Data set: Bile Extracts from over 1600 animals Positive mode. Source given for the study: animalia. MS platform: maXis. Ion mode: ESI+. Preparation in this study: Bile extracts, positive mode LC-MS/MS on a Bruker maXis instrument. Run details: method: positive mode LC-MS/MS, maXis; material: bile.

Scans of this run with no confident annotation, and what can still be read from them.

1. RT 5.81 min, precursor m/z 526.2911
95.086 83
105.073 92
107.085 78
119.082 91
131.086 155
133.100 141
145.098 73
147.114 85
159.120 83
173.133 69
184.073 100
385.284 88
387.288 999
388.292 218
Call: Probably LPE 22:6, C27H44NO7P, as [M+H]+. A better scan would help confirm this. (p = 0.70).
Peak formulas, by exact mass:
  95.086: C7H11+
  107.085: C8H11+
  133.100: C10H13+
  173.133: C13H17+
  184.073: C5H15NO4P+
  385.284: C22H42O3P+
  387.288: C25H39O3+

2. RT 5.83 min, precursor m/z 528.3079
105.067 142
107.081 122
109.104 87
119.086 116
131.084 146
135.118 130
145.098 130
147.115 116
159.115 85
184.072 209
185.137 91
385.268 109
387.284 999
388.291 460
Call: Composition C27H47NO7P+; not identified further. A better scan would help confirm this.

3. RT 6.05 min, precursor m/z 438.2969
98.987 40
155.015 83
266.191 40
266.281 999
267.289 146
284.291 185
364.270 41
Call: A weak lead: LPE O-16:1, C21H44NO6P, [M+H]+. A better scan would help confirm this. (p = 0.56).
Peak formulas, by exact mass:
  266.281: C18H36N+

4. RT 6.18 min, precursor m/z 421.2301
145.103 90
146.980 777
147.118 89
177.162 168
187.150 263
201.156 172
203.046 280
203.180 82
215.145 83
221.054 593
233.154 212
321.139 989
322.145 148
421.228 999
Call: Composition C18H39NaO7P+; not identified further. Likely class: Organic phosphoric acids and derivatives. (p = 1.00).
Peak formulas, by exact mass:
  146.980: C2H5NaO4P+
  203.180: C15H23+
  221.054: C6H15NaO5P+
  233.154: C15H21O2+
  421.228: C18H39NaO7P+ (precursor)

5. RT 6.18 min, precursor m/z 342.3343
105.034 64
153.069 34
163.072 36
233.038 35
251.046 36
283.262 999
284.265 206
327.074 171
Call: Tentatively hexadecanoylcholine, CCCCCCCCCCCCCCCC(=O)OCC[N+](C)(C)C or a related isomer (C21H44NO2, [M]+). (p = 0.69).
Peak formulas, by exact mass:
  283.262: C18H35O2+ (C3H9N lost)
Structure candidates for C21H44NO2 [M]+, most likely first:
  0.69 hexadecanoylcholine, CCCCCCCCCCCCCCCC(=O)OCC[N+](C)(C)C
  0.31 none of these

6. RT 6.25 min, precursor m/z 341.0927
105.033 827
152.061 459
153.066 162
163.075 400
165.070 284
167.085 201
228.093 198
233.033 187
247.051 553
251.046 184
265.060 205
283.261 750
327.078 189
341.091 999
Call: Ion C19H18O4P+, likely [M+H]+ of C19H17O4P; structure open. (p = 0.80).
Peak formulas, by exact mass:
  105.033: C7H5O+
  165.070: C13H9+
  167.085: C13H11+
  247.051: C13H12O3P+ (C6H6O lost)
  265.060: C13H14O4P+ (C6H4 lost)
  327.078: C18H16O4P+ (CH2 lost)
  341.091: C19H18O4P+ (precursor)
Structure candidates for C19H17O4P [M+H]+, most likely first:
  0.40 (4-methylphenyl) diphenyl phosphate, Cc1ccc(OP(=O)(Oc2ccccc2)Oc2ccccc2)cc1
  0.10 Diphenylcresyl phosphate, Cc1ccccc1OP(=O)(Oc1ccccc1)Oc1ccccc1
  0.50 none of these

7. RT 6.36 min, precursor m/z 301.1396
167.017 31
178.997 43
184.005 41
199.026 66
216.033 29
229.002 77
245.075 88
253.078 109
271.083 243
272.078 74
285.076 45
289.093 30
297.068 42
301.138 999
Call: Ion formula probably C16H22NaO4+. A better scan would help confirm this.

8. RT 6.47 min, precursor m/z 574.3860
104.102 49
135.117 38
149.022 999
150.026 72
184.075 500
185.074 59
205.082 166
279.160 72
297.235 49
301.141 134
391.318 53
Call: A weak lead: PC O-20:0, C28H58NO7P, [M+Na]+. A better scan would help confirm this. (p = 0.64).
Peak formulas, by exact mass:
  149.022: C8H5O3+
  184.075: C12H10NO+

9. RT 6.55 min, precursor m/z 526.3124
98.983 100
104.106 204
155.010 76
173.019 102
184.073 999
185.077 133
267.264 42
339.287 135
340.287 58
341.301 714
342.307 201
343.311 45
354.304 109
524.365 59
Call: A weak lead: LPS 18:0, C24H48NO9P, [M+H]+. (p = 0.57).
Peak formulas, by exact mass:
  98.983: H4O4P+
  104.106: C5H14NO+
  155.010: C3H8O5P+
  173.019: C3H10O6P+
  184.073: C5H15NO4P+
  339.287: C21H39O3+
  341.301: C21H41O3+

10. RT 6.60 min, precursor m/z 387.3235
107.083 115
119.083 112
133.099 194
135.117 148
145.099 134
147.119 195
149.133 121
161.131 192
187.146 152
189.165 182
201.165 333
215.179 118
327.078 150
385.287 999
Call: Composition C26H43O2+; not identified further. A better scan would help confirm this.

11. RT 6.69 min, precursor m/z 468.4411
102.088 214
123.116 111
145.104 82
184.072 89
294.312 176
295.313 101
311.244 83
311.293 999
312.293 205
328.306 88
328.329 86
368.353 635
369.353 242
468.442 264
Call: Tentatively CCCCCCCCCCCCCCCCCC(=O)OCCN1C(C)(C)CC(O)CC1(C)C or a related isomer (C29H57NO3, [M+H]+). Likely class: Fatty Acyls. A better scan would help confirm this. (p = 0.70).
Peak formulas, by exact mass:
  123.116: C9H15+
  294.312: C20H40N+
  311.293: C20H39O2+
  368.353: C23H46NO2+
  369.353: C27H45+ (C2H13NO3 lost)
  468.442: C29H58NO3+ (precursor)
Structure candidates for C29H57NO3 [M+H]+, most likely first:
  0.70 CCCCCCCCCCCCCCCCCC(=O)OCCN1C(C)(C)CC(O)CC1(C)C
  0.30 none of these

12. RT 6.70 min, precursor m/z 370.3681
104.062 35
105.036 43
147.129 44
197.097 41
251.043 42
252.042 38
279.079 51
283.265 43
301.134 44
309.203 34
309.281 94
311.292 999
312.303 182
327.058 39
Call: Ion formula probably C23H48NO2+. (p = 0.69).
Peak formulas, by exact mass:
  311.292: C20H39O2+ (C3H9N lost)

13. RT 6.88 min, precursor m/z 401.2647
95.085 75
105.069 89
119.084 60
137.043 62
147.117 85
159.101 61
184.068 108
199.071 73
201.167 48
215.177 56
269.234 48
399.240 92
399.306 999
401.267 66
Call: Ion formula probably C23H38NaO4+. A better scan would help confirm this. Much of the strong signal is not assigned to this ion.

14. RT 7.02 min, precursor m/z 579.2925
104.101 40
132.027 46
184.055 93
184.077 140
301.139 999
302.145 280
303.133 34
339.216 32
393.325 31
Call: Ion formula probably C32H44NaO8+. A better scan would help confirm this. (p = 0.89).
Peak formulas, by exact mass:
  301.139: C16H22NaO4+

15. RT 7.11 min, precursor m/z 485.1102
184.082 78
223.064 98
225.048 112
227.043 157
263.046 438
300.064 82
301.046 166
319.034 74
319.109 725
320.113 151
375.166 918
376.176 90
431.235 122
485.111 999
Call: Ion formula probably C23H21F3N2NaO3S+. Another ion of the same compound would help confirm this. (p = 0.87)

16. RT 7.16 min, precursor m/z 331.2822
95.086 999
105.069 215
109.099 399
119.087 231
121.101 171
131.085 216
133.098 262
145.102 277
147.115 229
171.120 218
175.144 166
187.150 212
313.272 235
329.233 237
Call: Ion formula probably C19H39O4+. Much of the strong signal is not assigned to this ion.

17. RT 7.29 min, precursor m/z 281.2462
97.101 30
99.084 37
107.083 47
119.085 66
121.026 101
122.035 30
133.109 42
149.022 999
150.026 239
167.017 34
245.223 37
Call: Composition C18H33O2+; not identified further. A better scan would help confirm this. Much of the strong signal is not assigned to this ion.

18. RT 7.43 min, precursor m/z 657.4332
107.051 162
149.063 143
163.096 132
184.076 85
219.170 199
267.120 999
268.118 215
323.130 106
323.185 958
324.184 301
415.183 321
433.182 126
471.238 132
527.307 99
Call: [M+H]+ of C39H60O8; best candidate, uncertain: CC(C)(C)c1cc(CCC(=O)OCC(CO)(CO)COC(=O)CCc2cc(C(C)(C)C)c(O)c(C(C)(C)C)c2)cc(C(C)(C)C)c1O. Likely class: Benzene and substituted derivatives. (p = 0.56).
Peak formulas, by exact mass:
  163.096: C7H15O4+
  267.120: C14H19O5+
  323.185: C18H27O5+
  433.182: C23H29O8+
  471.238: C27H35O7+
Structure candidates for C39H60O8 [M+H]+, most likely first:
  0.56 CC(C)(C)c1cc(CCC(=O)OCC(CO)(CO)COC(=O)CCc2cc(C(C)(C)C)c(O)c(C(C)(C)C)c2)cc(C(C)(C)C)c1O
  0.07 CC(C)(C)c1cc(CCC(=O)OCC(C)(COC(=O)CCc2cc(C(C)(C)C)c(O)c(C(C)(C)C)c2)C(O)O)cc(C(C)(C)C)c1O
  0.37 none of these

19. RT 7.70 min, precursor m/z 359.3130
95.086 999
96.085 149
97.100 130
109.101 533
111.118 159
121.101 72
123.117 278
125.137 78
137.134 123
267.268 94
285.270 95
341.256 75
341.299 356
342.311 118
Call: Probably MG 18:0, C21H42O4, as [M+H]+. (p = 0.87).
Peak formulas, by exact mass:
  95.086: C7H11+
  97.100: C7H13+
  109.101: C8H13+
  121.101: C9H13+
  123.117: C9H15+
  267.268: C18H35O+ (C3H8O3 lost)

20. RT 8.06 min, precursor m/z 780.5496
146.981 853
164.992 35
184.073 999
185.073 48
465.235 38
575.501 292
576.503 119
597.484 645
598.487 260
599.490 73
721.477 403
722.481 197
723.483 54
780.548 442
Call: Ion formula probably C42H80NNaO8P+. Likely class: Glycerophospholipids. (p = 0.62).
Peak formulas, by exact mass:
  146.981: C2H5NaO4P+
  721.477: C39H71NaO8P+ (C3H9N lost)
  780.548: C42H80NNaO8P+ (precursor)

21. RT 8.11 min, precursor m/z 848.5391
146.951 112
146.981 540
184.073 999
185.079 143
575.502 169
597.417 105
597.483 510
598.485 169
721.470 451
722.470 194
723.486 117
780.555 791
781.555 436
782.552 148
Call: Ion formula probably C45H80NNaO10P+. Another ion of the same compound would help confirm this. (p = 0.86).
Peak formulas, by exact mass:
  146.981: C2H5NaO4P+

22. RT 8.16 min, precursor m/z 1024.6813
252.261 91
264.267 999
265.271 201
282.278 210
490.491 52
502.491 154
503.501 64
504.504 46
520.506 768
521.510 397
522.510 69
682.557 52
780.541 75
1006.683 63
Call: Tentatively iGb3Cer d18:1/16:0, CCCCCCCCCCCCCC=CC(O)C(COC1OC(CO)C(OC2OC(CO)C(O)C(OC3OC(CO)C(O)C(O)C3O)C2O)C(O)C1O)NC(=O)CCCCCCCCCCCCCCC or a related isomer (C52H97NO18, [M+H]+). Much of the strong signal is not assigned to this ion.

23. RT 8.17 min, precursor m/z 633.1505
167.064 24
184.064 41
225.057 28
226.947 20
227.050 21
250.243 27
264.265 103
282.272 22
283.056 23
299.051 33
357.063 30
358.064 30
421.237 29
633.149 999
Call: Likely siloxane background ion. A better scan would help confirm this. (p = 0.90)

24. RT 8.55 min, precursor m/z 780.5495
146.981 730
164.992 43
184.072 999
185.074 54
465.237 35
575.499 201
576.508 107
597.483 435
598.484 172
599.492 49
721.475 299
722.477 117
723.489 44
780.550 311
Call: Ion formula probably C42H80NNaO8P+. Likely class: Glycerophospholipids. (p = 0.62).
Peak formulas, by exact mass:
  146.981: C2H5NaO4P+
  164.992: C2H7NaO5P+
  721.475: C39H71NaO8P+ (C3H9N lost)
  723.489: C39H73NaO8P+ (C3H7N lost)
  780.550: C42H80NNaO8P+ (precursor)

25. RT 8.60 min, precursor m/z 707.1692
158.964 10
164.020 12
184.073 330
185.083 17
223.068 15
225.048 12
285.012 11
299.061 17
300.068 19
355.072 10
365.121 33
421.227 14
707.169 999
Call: Likely siloxane background ion. A better scan would help confirm this. (p = 0.93)

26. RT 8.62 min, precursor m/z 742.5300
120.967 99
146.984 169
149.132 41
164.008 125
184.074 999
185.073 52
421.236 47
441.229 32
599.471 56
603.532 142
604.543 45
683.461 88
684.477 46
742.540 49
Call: Ion formula probably C41H77NO8P+.
Peak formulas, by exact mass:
  120.967: C2H2O4P+
  146.984: C4H4O4P+
  149.132: C11H17+
  184.074: C12H10NO+
  421.236: C20H38O7P+
  603.532: C39H71O4+
  683.461: C38H68O8P+ (C3H9N lost)
  742.540: C41H77NO8P+ (precursor)

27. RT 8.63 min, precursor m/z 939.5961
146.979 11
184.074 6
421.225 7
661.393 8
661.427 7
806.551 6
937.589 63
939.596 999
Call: Ion formula probably C51H88O13P+. A better scan would help confirm this.

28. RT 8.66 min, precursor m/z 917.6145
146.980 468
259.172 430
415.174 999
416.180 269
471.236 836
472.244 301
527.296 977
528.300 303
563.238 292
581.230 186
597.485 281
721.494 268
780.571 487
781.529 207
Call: [M+H]+ of C56H84O10; best candidate, uncertain: CC(C)(C)c1cc(CCC(=O)OCC(CO)(COC(=O)CCc2cc(C(C)(C)C)c(O)c(C(C)(C)C)c2)COC(=O)CCc2cc(C(C)(C)C)c(O)c(C(C)(C)C)c2)cc(C(C)(C)C)c1O. A better scan would help confirm this. (p = 0.68).
Peak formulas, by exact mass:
  415.174: C23H27O7+
  471.236: C27H35O7+
  527.296: C31H43O7+
  581.230: C32H37O10+
  597.485: C39H65O4+
Structure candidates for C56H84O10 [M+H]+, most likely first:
  0.68 CC(C)(C)c1cc(CCC(=O)OCC(CO)(COC(=O)CCc2cc(C(C)(C)C)c(O)c(C(C)(C)C)c2)COC(=O)CCc2cc(C(C)(C)C)c(O)c(C(C)(C)C)c2)cc(C(C)(C)C)c1O
  0.32 none of these

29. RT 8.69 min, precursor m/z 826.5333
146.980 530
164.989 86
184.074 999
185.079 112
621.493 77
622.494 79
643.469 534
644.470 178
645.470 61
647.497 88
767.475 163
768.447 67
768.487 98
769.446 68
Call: Probably PC 40:9;O, C48H78NO9P, as [M+H-H2O]+. (p = 0.76).
Peak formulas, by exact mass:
  768.487: C45H71NO7P+ (C3H6O lost)
